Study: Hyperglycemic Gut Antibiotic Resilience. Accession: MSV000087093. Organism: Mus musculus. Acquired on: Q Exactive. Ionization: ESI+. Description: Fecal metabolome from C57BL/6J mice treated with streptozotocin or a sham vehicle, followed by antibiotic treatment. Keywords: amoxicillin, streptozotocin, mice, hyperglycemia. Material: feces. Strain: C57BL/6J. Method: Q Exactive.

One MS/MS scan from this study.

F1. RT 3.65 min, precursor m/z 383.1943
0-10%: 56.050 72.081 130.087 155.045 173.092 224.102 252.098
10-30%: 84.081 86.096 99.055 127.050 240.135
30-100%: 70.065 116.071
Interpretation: Ion formula probably C17H27N4O6+. This ion alone may not settle the call.
Fragment ions: 252.098 = C11H14N3O4+ (C6H13NO2 lost); 240.135 = C11H18N3O3+ (C6H9NO3 lost); 224.102 = C10H14N3O3+ (C7H13NO3 lost); 155.045 = C6H7N2O3+; 127.050 = C5H7N2O2+; 116.071 = C5H10NO2+; 99.055 = C4H7N2O+; 86.096 = C5H12N+; 84.081 = C5H10N+; 72.081 = C4H10N+; 70.065 = C4H8N+; 56.050 = C3H6N+
